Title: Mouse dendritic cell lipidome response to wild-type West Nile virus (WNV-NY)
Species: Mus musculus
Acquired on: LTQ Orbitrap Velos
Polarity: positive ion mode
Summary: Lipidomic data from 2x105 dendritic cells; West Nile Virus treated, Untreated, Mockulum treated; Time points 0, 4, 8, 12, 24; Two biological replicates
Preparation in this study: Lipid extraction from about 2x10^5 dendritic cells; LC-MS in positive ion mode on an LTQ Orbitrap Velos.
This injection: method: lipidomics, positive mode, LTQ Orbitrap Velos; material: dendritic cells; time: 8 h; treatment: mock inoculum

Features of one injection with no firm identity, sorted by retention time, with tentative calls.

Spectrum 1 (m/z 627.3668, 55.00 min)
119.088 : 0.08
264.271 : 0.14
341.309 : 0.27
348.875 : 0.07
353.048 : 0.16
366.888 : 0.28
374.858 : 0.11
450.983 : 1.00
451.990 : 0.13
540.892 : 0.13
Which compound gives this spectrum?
By mass alone: 119.088 C9H11+.

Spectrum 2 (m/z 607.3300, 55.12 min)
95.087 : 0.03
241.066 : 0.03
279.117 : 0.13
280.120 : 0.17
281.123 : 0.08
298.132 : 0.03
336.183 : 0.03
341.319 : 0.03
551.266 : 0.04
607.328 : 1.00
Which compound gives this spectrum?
Tentative composition C33H51O6P2+. What was isolated is the M+2 isotope of that ion.

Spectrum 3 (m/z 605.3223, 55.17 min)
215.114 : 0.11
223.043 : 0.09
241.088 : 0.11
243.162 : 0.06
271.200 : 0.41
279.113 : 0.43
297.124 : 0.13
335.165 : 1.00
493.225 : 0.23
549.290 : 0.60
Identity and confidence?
Ion formula C33H51O6P2+; adduct and structure open. This scan alone may not settle the call.
Peak assignments: 549.290 = C30H47O5P2+ loss of C3H4O; 279.113 = C8H25O6P2+

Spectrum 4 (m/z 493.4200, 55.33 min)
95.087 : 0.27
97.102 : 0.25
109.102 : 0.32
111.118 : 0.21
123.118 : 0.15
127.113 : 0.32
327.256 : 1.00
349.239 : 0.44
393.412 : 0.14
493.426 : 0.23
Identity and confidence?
By mass alone: 123.118 C9H15+, 111.118 C8H15+, 97.102 C7H13+.

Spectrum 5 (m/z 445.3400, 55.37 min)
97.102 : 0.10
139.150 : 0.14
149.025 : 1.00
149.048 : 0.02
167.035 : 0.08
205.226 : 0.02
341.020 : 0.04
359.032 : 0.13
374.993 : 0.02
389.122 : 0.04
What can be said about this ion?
Likely formula C28H44O4 ([M+H]+, ion C28H45O4+).
Chance of each structure for C28H44O4 [M+H]+: CCCCCCC=CCCOC(=O)c1ccccc1C(=O)OCCCCCCCCCC (in silico), p=0.11; other, p=0.89
Peak assignments: 167.035 = C8H7O4+; 149.025 = C8H5O3+; 139.150 = C10H19+; 97.102 = C7H13+

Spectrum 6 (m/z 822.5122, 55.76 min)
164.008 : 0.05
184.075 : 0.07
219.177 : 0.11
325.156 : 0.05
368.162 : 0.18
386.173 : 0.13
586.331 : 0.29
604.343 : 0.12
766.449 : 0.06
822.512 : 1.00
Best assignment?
Likely formula C48H69N3O7 ([M+Na]+, ion C48H69N3NaO7+).
Chance of each structure for C48H69N3O7 [M+Na]+: CC(C)(C)c1cc(Cn2c(=O)n(Cc3cc(C(C)(C)C)c(O)c(C(C)(C)C)c3)c(=O)n(Cc3cc(C(C)(C)C)c(O)c(C(C)(C)CO)c3)c2=O)cc(C(C)(C)C)c1O (in silico), p=0.07; CC(C)(C)c1cc(Cn2c(=O)n(Cc3cc(C(C)(C)C)c(O)c(C(C)(C)C)c3)c(=O)n(C(O)c3cc(C(C)(C)C)c(O)c(C(C)(C)C)c3)c2=O)cc(C(C)(C)C)c1O (in silico), p=0.04; CC(C)(C)c1cc(Cn2c(=O)n(Cc3cc(C(C)(C)C)c(O)c(C(C)(C)C)c3)c(=O)n(Cc3cc(C(C)(C)C)c(O)c(C(C)(C)C)c3O)c2=O)cc(C(C)(C)C)c1O (in silico), p=0.04; other, p=0.85
Peak assignments: 822.512 = C48H69N3NaO7+ precursor; 766.449 = C44H61N3NaO7+ loss of C4H8; 219.177 = C15H23O+; 164.008 = C4H3N3NaO3+

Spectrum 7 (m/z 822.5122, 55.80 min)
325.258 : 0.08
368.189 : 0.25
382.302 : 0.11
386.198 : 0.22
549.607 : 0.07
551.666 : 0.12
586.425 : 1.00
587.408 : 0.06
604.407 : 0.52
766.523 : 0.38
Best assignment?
Likely formula C48H69N3O7 ([M+Na]+, ion C48H69N3NaO7+). This scan alone may not settle the call.
Chance of each structure for C48H69N3O7 [M+Na]+: CC(C)(C)c1cc(Cn2c(=O)n(Cc3cc(C(C)(C)C)c(O)c(C(C)(C)C)c3)c(=O)n(Cc3cc(C(C)(C)C)c(O)c(C(C)(C)CO)c3)c2=O)cc(C(C)(C)C)c1O (in silico), p=0.05; CC(C)(C)c1cc(Cn2c(=O)n(Cc3cc(C(C)(C)C)c(O)c(C(C)(C)C)c3)c(=O)n(C(O)c3cc(C(C)(C)C)c(O)c(C(C)(C)C)c3)c2=O)cc(C(C)(C)C)c1O (in silico), p=0.03; CC(C)(C)c1cc(Cn2c(=O)n(Cc3cc(C(C)(C)C)c(O)c(C(C)(C)C)c3)c(=O)n(Cc3cc(C(C)(C)C)c(O)c(C(C)(C)C)c3O)c2=O)cc(C(C)(C)C)c1O (in silico), p=0.03; other, p=0.89
Peak assignments: 325.258 = C23H33O+

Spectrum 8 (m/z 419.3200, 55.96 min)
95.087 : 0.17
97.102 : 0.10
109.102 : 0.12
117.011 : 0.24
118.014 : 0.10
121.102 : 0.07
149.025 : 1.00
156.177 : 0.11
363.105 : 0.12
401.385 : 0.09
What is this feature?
Tentative composition C26H43O4+. Likely class: Benzene and substituted derivatives.
Peak assignments: 149.025 = C8H5O3+; 121.102 = C9H13+; 109.102 = C8H13+; 97.102 = C7H13+; 95.087 = C7H11+

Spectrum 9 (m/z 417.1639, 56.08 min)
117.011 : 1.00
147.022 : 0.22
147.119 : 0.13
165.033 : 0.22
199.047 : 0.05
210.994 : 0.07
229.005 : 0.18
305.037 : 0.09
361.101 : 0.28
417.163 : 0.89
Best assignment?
[M+H]+ of C19H30O6P2; a weak lead is CC(C)(C)c1ccc(OP2OCC3(COP(O)OC3)CO2)c(C(C)(C)C)c1 or something close to it.
Chance of each structure for C19H30O6P2 [M+H]+: CC(C)(C)c1ccc(OP2OCC3(COP(O)OC3)CO2)c(C(C)(C)C)c1, p=0.35; CC(C)(C)c1cccc(C(C)(C)C)c1OP1OCC2(COP(O)OC2)CO1 (in silico), p=0.03; other, p=0.62
Peak assignments: 417.163 = C19H31O6P2+ precursor; 361.101 = C15H23O6P2+ loss of C4H8; 305.037 = C11H15O6P2+; 210.994 = C5H9O5P2+; 147.119 = C11H15+; 147.022 = C5H8O3P+

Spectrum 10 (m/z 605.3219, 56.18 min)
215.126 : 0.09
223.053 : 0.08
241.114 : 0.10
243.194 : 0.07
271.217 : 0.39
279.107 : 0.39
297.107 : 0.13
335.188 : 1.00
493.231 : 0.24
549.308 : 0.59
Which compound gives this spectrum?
Ion formula C33H51O6P2+; adduct and structure open. This scan alone may not settle the call.

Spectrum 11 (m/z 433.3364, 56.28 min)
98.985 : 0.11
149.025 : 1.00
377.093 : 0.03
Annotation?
Tentative composition C27H45O4+.
Chance of each structure for C27H44O4 [M+H]+: 2-O-decyl 1-O-nonyl benzene-1,2-dicarboxylate, CCCCCCCCCCOC(=O)c1ccccc1C(=O)OCCCCCCCCC, p=0.16; other, p=0.84
Peak assignments: 149.025 = C8H5O3+

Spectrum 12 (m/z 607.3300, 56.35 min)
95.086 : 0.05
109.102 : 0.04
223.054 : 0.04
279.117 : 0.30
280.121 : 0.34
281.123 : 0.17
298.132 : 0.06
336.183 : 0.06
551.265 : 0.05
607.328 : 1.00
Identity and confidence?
Precursor loses C4H8 to 551.265.

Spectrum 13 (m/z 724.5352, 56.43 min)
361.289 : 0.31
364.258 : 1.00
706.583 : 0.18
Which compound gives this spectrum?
Tentative composition C41H75NO7P+.
Peak assignments: 361.289 = C20H42O3P+

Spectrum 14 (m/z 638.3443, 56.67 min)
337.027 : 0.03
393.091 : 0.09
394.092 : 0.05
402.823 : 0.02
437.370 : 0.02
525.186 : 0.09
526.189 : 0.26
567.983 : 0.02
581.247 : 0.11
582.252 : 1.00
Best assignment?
Tentative composition C33H54NO7P2+. Another ion of the same compound would help confirm this. Much of the strong signal is not assigned to this ion.

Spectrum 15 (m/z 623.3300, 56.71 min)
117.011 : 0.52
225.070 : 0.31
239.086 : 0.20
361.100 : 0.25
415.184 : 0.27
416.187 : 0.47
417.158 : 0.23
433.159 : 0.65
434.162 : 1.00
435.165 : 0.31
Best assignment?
Tentative composition C33H53O7P2+. Another ion of the same compound would help confirm this.
Peak assignments: 433.159 = C19H31O7P2+; 415.184 = C20H33O5P2+; 361.100 = C15H23O6P2+; 239.086 = C12H16O3P+; 225.070 = C11H14O3P+

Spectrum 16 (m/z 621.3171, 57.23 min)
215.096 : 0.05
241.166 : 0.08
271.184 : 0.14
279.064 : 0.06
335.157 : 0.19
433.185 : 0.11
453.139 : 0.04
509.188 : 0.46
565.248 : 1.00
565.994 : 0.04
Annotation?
Likely formula C33H50O7P2 ([M+H]+, ion C33H51O7P2+). Likely class: Benzene and substituted derivatives. This scan alone may not settle the call.
Chance of each structure for C33H50O7P2 [M+H]+: CC(C)(C)c1ccc(OP2OCC3(CO2)COP(=O)(Oc2ccc(C(C)(C)C)cc2C(C)(C)C)OC3)c(C(C)(C)C)c1, p=0.29; CC(C)(C)c1ccc(OP2(=O)OCC3(CO2)COP(=O)(c2ccc(C(C)(C)C)cc2C(C)(C)C)OC3)c(C(C)(C)C)c1 (in silico), p=0.03; other, p=0.68
Peak assignments: 565.248 = C29H43O7P2+ loss of C4H8; 509.188 = C25H35O7P2+

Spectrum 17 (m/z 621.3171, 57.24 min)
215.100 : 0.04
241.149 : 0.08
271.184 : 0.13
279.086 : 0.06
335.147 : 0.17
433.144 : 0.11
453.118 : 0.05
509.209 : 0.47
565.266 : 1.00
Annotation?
Ion formula C33H51O7P2+; adduct and structure open. This scan alone may not settle the call.

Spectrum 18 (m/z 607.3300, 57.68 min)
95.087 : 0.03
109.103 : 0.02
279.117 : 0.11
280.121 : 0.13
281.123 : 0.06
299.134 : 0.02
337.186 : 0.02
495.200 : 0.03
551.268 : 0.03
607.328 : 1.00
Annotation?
Precursor loses C4H8 to 551.268. By mass alone: 109.103 C8H13+, 95.087 C7H11+.

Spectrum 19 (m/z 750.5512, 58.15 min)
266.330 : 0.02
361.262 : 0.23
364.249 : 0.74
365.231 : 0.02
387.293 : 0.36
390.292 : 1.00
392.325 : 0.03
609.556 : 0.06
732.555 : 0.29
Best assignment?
Ion formula C43H77NO7P+; adduct and structure open. This scan alone may not settle the call.

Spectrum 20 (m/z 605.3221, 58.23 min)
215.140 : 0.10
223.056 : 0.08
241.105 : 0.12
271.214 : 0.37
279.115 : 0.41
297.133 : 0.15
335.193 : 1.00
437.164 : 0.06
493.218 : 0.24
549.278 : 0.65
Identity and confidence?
[M+H]+ of C33H50O6P2, probably Bis (2,4-di-tert-butylphenyl) pentaerythritol diphosphite, CC(C)(C)c1ccc(OP2OCC3(CO2)COP(Oc2ccc(C(C)(C)C)cc2C(C)(C)C)OC3)c(C(C)(C)C)c1. Likely class: Benzene and substituted derivatives. This scan alone may not settle the call.
Chance of each structure for C33H50O6P2 [M+H]+: Bis (2,4-di-tert-butylphenyl) pentaerythritol diphosphite, CC(C)(C)c1ccc(OP2OCC3(CO2)COP(Oc2ccc(C(C)(C)C)cc2C(C)(C)C)OC3)c(C(C)(C)C)c1, p=0.73; other, p=0.27
Peak assignments: 297.133 = C22H17O+; 241.105 = C19H13+

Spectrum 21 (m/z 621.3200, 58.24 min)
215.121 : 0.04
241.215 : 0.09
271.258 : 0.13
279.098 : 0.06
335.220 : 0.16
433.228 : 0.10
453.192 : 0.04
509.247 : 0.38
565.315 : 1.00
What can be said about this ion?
Ion formula C33H51O7P2+; adduct and structure open. This scan alone may not settle the call.

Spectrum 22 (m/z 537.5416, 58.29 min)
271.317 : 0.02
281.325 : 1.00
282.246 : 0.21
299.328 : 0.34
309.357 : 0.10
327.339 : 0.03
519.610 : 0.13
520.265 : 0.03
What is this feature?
Tentative composition C34H69N2O2+. This scan alone may not settle the call.
Peak assignments: 309.357 = C22H45+; 282.246 = C17H32NO2+; 281.325 = C20H41+

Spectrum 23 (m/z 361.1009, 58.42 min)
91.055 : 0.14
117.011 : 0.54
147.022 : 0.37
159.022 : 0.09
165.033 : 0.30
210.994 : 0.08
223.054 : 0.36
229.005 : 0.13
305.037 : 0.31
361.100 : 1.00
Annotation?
Likely calcium adduct ion: CaC17H21O6+.

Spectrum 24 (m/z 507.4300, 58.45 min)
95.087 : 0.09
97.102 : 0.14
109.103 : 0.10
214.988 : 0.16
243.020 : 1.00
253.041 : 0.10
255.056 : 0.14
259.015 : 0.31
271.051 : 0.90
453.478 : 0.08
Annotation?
By mass alone: 109.103 C8H13+, 97.102 C7H13+, 95.087 C7H11+.

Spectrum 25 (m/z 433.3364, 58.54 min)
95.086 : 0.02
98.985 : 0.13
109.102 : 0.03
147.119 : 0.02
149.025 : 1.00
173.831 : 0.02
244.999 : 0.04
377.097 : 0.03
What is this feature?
Candidate ion formulas, none certain: C27H45O4+ (43% of fragment height).

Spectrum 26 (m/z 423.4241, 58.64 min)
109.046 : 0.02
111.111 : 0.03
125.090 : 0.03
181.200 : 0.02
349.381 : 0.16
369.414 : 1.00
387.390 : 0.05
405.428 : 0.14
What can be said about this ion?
Candidate ion formulas, none certain: C28H55O2+ (33% of fragment height).

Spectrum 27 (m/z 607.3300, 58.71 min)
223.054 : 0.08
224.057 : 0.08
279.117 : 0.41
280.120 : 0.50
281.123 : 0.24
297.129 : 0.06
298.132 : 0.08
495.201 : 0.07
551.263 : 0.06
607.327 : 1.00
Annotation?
Tentative composition C33H51O6P2+. What was isolated is the M+2 isotope of that ion.

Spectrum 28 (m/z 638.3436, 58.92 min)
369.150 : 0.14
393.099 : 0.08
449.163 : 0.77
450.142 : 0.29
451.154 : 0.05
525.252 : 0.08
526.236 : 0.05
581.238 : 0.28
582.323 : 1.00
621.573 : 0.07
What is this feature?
Tentative composition C33H54NO7P2+. Another ion of the same compound would help confirm this.
Peak assignments: 582.323 = C30H50NO6P2+ loss of C3H4O

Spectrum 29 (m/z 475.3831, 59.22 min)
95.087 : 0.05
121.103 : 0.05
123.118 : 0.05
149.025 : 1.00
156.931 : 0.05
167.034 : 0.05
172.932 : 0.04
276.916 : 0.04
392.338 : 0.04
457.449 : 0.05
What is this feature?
Tentative composition C30H51O4+. This scan alone may not settle the call.
Chance of each structure for C30H50O4 [M+H]+: Diundecyl phthalate, CCCCCCCCCCCOC(=O)c1ccccc1C(=O)OCCCCCCCCCCC, p=0.24; bis(9-methyldecyl) benzene-1,2-dicarboxylate, CC(C)CCCCCCCCOC(=O)c1ccccc1C(=O)OCCCCCCCCC(C)C, p=0.03; other, p=0.73
Peak assignments: 167.034 = C8H7O4+; 149.025 = C8H5O3+; 123.118 = C9H15+; 121.103 = C9H13+; 95.087 = C7H11+

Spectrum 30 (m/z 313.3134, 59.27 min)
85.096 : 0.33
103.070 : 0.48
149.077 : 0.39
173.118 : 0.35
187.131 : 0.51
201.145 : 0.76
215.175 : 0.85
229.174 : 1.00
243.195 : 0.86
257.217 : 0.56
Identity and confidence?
Ion formula C20H41O2+; adduct and structure open. This scan alone may not settle the call. Much of the strong signal is not assigned to this ion.
